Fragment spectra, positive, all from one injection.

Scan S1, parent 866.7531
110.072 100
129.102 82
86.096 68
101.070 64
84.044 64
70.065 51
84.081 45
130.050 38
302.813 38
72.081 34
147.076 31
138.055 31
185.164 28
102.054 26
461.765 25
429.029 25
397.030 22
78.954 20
By mass alone: 138.055 C7H8NO2+, 130.050 C5H8NO3+, 129.102 C6H13N2O+, 110.072 C5H8N3+, 86.096 C5H12N+, 84.081 C5H10N+, 84.044 C4H6NO+, 72.081 C4H10N+, 70.065 C4H8N+. Commonly read as 110.072 (histidine immonium), 86.096 (leucine or isoleucine immonium), 84.081 (lysine or pipecolate immonium), though other structures fit. Retention time: 5.8 min. Energy setting: 32.

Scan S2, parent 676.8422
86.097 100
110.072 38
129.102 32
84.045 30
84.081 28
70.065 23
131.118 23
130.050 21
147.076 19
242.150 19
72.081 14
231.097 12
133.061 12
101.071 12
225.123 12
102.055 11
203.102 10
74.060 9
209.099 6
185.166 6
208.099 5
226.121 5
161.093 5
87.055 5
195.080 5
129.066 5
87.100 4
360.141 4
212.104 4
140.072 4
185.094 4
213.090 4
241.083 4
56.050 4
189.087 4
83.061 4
By mass alone: 147.076 C5H11N2O3+, 131.118 C6H15N2O+, 130.050 C5H8NO3+, 129.102 C6H13N2O+, 110.072 C5H8N3+, 102.055 C4H8NO2+, 101.071 C4H9N2O+, 86.097 C5H12N+, 84.081 C5H10N+, 84.045 C4H6NO+, 74.060 C3H8NO+, 72.081 C4H10N+, 70.065 C4H8N+. Commonly read as 110.072 (histidine immonium), 86.097 (leucine or isoleucine immonium), 84.081 (lysine or pipecolate immonium), though other structures fit. The spectrum may be mixed. Retention time: 5.8 min. Energy setting: 32.

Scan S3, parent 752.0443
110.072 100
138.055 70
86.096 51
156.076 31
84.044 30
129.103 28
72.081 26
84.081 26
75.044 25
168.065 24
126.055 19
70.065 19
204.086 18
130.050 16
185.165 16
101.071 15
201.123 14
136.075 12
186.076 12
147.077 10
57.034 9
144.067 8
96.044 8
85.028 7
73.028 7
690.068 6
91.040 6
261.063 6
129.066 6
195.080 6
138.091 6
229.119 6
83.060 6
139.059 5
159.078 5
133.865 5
By mass alone: 156.076 C6H10N3O2+, 147.077 C5H11N2O3+, 138.091 C8H12NO+, 130.050 C5H8NO3+, 129.103 C6H13N2O+, 129.066 C5H9N2O2+, 126.055 C6H8NO2+, 110.072 C5H8N3+, 101.071 C4H9N2O+, 86.096 C5H12N+, 85.028 C4H5O2+, 84.081 C5H10N+, 84.044 C4H6NO+, 83.060 C4H7N2+, 75.044 C3H7O2+, 73.028 C3H5O2+, 72.081 C4H10N+, 70.065 C4H8N+, 57.034 C3H5O+. Commonly read as 110.072 (histidine immonium), 86.096 (leucine or isoleucine immonium), 84.081 (lysine or pipecolate immonium), though other structures fit. Retention time: 5.8 min. Energy setting: 32.

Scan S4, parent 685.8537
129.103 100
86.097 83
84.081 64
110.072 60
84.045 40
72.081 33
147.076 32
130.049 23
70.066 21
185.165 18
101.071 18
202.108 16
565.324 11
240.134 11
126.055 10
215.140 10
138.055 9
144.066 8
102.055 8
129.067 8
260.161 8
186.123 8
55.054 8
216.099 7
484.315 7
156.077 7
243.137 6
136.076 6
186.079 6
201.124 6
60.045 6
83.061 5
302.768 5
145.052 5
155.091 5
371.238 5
By mass alone: 156.077 C6H10N3O2+, 147.076 C5H11N2O3+, 144.066 C6H10NO3+, 138.055 C7H8NO2+, 136.076 C8H10NO+, 129.103 C6H13N2O+, 126.055 C6H8NO2+, 110.072 C5H8N3+, 102.055 C4H8NO2+, 101.071 C4H9N2O+, 86.097 C5H12N+, 84.081 C5H10N+, 84.045 C4H6NO+, 83.061 C4H7N2+, 72.081 C4H10N+, 70.066 C4H8N+, 60.045 C2H6NO+, 55.054 C4H7+. Commonly read as 110.072 (histidine immonium), 86.097 (leucine or isoleucine immonium), 84.081 (lysine or pipecolate immonium), though other structures fit. The spectrum may be mixed. Retention time: 5.8 min. Energy setting: 32.

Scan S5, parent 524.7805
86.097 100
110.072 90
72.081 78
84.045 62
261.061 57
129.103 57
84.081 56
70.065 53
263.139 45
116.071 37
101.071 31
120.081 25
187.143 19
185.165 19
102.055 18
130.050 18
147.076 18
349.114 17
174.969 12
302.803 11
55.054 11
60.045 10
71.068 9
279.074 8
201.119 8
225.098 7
By mass alone: 130.050 C5H8NO3+, 129.103 C6H13N2O+, 120.081 C8H10N+, 116.071 C5H10NO2+, 110.072 C5H8N3+, 102.055 C4H8NO2+, 101.071 C4H9N2O+, 86.097 C5H12N+, 84.081 C5H10N+, 84.045 C4H6NO+, 72.081 C4H10N+, 70.065 C4H8N+, 60.045 C2H6NO+, 55.054 C4H7+. Commonly read as 120.081 (phenylalanine immonium), 110.072 (histidine immonium), 86.097 (leucine or isoleucine immonium), though other structures fit. The spectrum may be mixed. Retention time: 5.8 min. Energy setting: 32.

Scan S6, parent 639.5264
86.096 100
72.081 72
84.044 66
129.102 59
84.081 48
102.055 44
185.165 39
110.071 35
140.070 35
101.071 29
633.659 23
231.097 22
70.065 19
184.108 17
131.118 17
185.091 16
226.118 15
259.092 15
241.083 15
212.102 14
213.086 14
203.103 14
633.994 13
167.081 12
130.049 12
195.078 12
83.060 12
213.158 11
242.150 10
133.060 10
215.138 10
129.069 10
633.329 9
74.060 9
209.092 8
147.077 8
By mass alone: 167.081 C8H11N2O2+, 147.077 C5H11N2O3+, 140.070 C7H10NO2+, 131.118 C6H15N2O+, 130.049 C5H8NO3+, 129.102 C6H13N2O+, 110.071 C5H8N3+, 102.055 C4H8NO2+, 101.071 C4H9N2O+, 86.096 C5H12N+, 84.081 C5H10N+, 84.044 C4H6NO+, 83.060 C4H7N2+, 74.060 C3H8NO+, 72.081 C4H10N+, 70.065 C4H8N+. Commonly read as 110.071 (histidine immonium), 86.096 (leucine or isoleucine immonium), 84.081 (lysine or pipecolate immonium), though other structures fit. The spectrum may be mixed. Retention time: 5.8 min. Energy setting: 32.

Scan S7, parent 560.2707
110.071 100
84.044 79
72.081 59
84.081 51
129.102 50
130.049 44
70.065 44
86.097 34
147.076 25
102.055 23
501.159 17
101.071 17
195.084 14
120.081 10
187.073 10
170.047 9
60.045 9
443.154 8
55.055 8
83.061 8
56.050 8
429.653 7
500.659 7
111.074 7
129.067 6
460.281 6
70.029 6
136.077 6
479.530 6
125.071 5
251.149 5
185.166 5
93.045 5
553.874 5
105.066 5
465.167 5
By mass alone: 147.076 C5H11N2O3+, 129.102 C6H13N2O+, 125.071 C6H9N2O+, 120.081 C8H10N+, 110.071 C5H8N3+, 102.055 C4H8NO2+, 101.071 C4H9N2O+, 93.045 C5H5N2+, 86.097 C5H12N+, 84.081 C5H10N+, 84.044 C4H6NO+, 83.061 C4H7N2+, 72.081 C4H10N+, 70.065 C4H8N+, 70.029 C3H4NO+, 60.045 C2H6NO+, 55.055 C4H7+. Commonly read as 110.071 (histidine immonium), 86.097 (leucine or isoleucine immonium), 84.081 (lysine or pipecolate immonium), though other structures fit. The spectrum may be mixed. Retention time: 5.8 min. Energy setting: 32.

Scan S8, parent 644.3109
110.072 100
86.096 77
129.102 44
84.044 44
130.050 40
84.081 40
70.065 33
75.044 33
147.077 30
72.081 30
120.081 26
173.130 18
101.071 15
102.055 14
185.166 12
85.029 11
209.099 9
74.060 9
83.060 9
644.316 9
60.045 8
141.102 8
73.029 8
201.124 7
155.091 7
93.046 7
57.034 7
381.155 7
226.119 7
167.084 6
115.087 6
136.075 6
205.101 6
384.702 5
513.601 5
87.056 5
By mass alone: 147.077 C5H11N2O3+, 136.075 C8H10NO+, 130.050 C5H8NO3+, 120.081 C8H10N+, 115.087 C5H11N2O+, 110.072 C5H8N3+, 102.055 C4H8NO2+, 101.071 C4H9N2O+, 86.096 C5H12N+, 85.029 C4H5O2+, 84.081 C5H10N+, 84.044 C4H6NO+, 83.060 C4H7N2+, 75.044 C3H7O2+, 74.060 C3H8NO+, 73.029 C3H5O2+, 72.081 C4H10N+, 70.065 C4H8N+, 60.045 C2H6NO+, 57.034 C3H5O+. Commonly read as 120.081 (phenylalanine immonium), 110.072 (histidine immonium), 86.096 (leucine or isoleucine immonium), though other structures fit. Retention time: 5.9 min. Energy setting: 32.

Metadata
Organism: Homo sapiens
MS platform: Thermo Q Exactive HF-X Orbitrap
Sample metadata: birth outcome: Live birth; material: seminal plasma; clinical group: low semen quality; chromatography: Reversed phase; Acquity UPLC HSS T3 C18 (100 x 2.1mm, 1.8um); seminal quality: LSQ
Study: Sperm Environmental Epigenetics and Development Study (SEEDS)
